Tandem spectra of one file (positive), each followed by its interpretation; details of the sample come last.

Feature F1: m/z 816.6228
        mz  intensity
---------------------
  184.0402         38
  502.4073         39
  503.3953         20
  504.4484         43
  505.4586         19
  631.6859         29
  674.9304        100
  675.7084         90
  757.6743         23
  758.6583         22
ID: Best ion formula, uncertain: C44H87N3O8P+. Another ion of the same compound would help confirm this. Some main peaks are unassigned, so the spectrum may be mixed. RT 19.2 min.

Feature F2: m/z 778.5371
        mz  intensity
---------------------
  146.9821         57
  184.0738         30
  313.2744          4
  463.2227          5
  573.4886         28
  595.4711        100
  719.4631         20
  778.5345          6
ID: Best ion formula, uncertain: C42H78NNaO8P+. Likely class: Glycerophospholipids. Confidence 0.51. RT 18.0 min.
Annotated peaks: 146.9821 C2H5NaO4P+ | 313.2744 C19H37O3+ | 463.2227 C23H37NaO6P+ | 719.4631 C39H69NaO8P+ (C3H9N lost) | 778.5345 C42H78NNaO8P+ precursor

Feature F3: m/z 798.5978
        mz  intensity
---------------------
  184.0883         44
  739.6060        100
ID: Best ion formula, uncertain: C45H85NO8P+. This scan alone may not settle the call. RT 20.5 min.

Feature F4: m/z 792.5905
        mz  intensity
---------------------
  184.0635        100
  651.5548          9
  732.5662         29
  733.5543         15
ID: Best ion formula, uncertain: C46H83NO7P+. This scan alone may not settle the call. RT 19.5 min.

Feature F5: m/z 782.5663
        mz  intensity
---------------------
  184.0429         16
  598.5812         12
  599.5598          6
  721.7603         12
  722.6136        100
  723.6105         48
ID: Best ion formula, uncertain: C44H81NO8P+. This scan alone may not settle the call. Some main peaks are unassigned, so the spectrum may be mixed. RT 19.1 min.

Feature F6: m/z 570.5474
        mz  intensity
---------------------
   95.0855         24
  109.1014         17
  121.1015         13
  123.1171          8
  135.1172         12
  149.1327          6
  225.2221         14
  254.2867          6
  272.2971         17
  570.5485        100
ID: Fragments with one fitting formula: 149.1327 C11H17+, 135.1172 C10H15+, 123.1171 C9H15+, 121.1015 C9H13+, 109.1014 C8H13+, 95.0855 C7H11+. RT 19.9 min.

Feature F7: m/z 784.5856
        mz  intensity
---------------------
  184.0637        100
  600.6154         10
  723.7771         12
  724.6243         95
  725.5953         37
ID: Best ion formula, uncertain: C44H83NO8P+. RT 20.2 min.

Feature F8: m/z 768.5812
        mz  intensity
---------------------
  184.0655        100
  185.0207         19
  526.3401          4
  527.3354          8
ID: Best ion formula, uncertain: C44H81NO7P+. What was isolated is the M+2 isotope of that ion. Confidence 0.68. RT 19.6 min.

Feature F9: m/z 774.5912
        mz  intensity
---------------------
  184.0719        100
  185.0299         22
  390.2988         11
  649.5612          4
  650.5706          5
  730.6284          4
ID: Best ion formula, uncertain: C43H83NO8P+. What was isolated is the M+2 isotope of that ion. RT 20.0 min.

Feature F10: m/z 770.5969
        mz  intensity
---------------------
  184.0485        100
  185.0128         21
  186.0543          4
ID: Best ion formula, uncertain: C44H83NO7P+. What was isolated is the M+2 isotope of that ion. RT 20.1 min.

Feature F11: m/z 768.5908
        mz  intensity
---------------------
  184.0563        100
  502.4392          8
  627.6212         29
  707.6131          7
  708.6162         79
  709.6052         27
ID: Best ion formula, uncertain: C44H83NO7P+. This scan alone may not settle the call. RT 20.2 min.

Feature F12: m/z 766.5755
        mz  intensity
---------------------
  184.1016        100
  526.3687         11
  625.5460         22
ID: Best ion formula, uncertain: C44H81NO7P+. This scan alone may not settle the call. Confidence 0.77. RT 19.6 min.
Annotated peaks: 526.3687 C29H53NO5P+

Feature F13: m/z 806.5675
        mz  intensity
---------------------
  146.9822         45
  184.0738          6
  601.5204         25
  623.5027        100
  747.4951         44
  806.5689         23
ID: Best ion formula, uncertain: C44H82NNaO8P+. Likely class: Glycerophospholipids. This scan alone may not settle the call. Confidence 0.73. RT 19.7 min.
Annotated peaks: 146.9822 C2H5NaO4P+ | 601.5204 C39H69O4+ | 747.4951 C41H73NaO8P+ (C3H9N lost) | 806.5689 C44H82NNaO8P+ precursor

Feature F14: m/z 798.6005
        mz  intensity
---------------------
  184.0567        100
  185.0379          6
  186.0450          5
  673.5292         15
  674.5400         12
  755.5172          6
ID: Ion formula C45H85NO8P+; adduct and structure open. This scan alone may not settle the call. RT 20.1 min.

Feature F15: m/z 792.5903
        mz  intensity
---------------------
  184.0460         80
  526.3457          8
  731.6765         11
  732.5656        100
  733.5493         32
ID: Best ion formula, uncertain: C46H83NO7P+. This scan alone may not settle the call. RT 19.9 min.

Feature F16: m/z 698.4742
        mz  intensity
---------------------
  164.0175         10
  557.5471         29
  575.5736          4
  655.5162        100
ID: Ion formula C36H70NNaO8P+; adduct and structure open. This scan alone may not settle the call. Some main peaks are unassigned, so the spectrum may be mixed. RT 18.1 min.

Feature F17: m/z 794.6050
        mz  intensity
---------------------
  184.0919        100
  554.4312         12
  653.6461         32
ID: Best ion formula, uncertain: C46H85NO7P+. This scan alone may not settle the call. Some main peaks are unassigned, so the spectrum may be mixed. RT 21.1 min.

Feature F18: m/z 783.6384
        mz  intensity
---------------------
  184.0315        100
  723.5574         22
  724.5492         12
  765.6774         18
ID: Likely the lipid SM 40:3;O2 (C45H87N2O6P, [M+H]+). This scan alone may not settle the call. Confidence 0.85. RT 20.7 min.
Annotated peaks: 723.5574 C42H78NO6P+•

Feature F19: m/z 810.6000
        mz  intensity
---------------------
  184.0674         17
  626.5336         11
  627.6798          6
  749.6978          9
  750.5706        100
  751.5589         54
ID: Best ion formula, uncertain: C46H85NO8P+. Some main peaks are unassigned, so the spectrum may be mixed. RT 20.9 min.

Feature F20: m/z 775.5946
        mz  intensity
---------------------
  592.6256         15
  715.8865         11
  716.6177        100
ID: Best ion formula, uncertain: C42H84N2O8P+. This scan alone may not settle the call. RT 19.5 min.

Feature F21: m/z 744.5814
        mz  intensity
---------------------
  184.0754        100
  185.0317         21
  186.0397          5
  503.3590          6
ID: Tentatively the lipid PC O-34:3 (C42H80NO7P, [M+H]+). What was isolated is the M+2 isotope of that ion. Confidence 0.61. RT 19.9 min.

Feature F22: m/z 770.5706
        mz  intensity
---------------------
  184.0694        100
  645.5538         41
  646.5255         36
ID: Ion formula C43H81NO8P+; adduct and structure open. RT 18.1 min.

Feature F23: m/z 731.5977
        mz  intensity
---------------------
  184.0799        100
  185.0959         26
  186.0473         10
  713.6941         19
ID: Best ion formula, uncertain: C41H82N2O6P+. What was isolated is the M+2 isotope of that ion. RT 18.6 min.

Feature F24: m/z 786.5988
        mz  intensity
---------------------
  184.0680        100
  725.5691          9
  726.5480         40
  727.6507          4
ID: Best ion formula, uncertain: C44H85NO8P+. This scan alone may not settle the call. Some main peaks are unassigned, so the spectrum may be mixed. RT 20.5 min.

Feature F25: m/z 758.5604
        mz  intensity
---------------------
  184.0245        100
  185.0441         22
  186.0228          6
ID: Tentative formulas, best first: C42H82NO6P2+, score 0.32. RT 17.8 min.

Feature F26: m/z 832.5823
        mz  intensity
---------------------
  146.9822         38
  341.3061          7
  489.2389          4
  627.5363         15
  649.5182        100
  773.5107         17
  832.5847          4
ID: Tentatively the lipid PC 38:4 (C46H84NO8P, [M+Na]+). Confidence 0.50. RT 20.8 min.
Annotated peaks: 146.9822 C2H5NaO4P+ | 341.3061 C21H41O3+ | 489.2389 C25H39NaO6P+ | 627.5363 C41H71O4+ | 773.5107 C43H75NaO8P+ (C3H9N lost) | 832.5847 C46H84NNaO8P+ precursor

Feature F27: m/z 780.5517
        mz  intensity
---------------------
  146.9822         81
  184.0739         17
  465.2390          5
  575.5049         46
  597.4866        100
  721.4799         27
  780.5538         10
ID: C42H80NNaO8P+; most likely C42H80NO8P as [M+Na]+. No structure assigned. Likely class: Glycerophospholipids. Confidence 0.83. RT 19.3 min.
Annotated peaks: 146.9822 C2H5NaO4P+ | 465.2390 C23H39NaO6P+ | 575.5049 C37H67O4+ | 721.4799 C39H71NaO8P+ (C3H9N lost) | 780.5538 C42H80NNaO8P+ precursor

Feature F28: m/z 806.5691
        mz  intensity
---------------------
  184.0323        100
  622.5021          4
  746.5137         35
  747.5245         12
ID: C46H81NO8P+; most likely C46H80NO8P as [M+H]+. No structure assigned. Likely class: Glycerophospholipids. This scan alone may not settle the call. Confidence 0.92. RT 18.5 min.
Annotated peaks: 746.5137 C43H73NO7P+ (C3H8O lost)

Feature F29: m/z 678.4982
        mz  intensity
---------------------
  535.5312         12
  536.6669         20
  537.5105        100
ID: Reads as inorganic or metal-containing ion. This scan alone may not settle the call. Confidence 0.69. RT 18.1 min.

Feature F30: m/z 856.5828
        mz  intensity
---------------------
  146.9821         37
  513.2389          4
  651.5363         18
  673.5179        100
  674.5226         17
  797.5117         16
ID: Tentatively the lipid PC 40:6 (C48H84NO8P, [M+Na]+). Confidence 0.61. RT 20.2 min.
Annotated peaks: 146.9821 C2H5NaO4P+ | 513.2389 C27H39NaO6P+ | 651.5363 C43H71O4+ | 797.5117 C45H75NaO8P+ (C3H9N lost)

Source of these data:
Mass spectrometer: LTQ Velos ETD
Method: LC-MS/MS lipidomics positive mode
Run type: pooled QC
Data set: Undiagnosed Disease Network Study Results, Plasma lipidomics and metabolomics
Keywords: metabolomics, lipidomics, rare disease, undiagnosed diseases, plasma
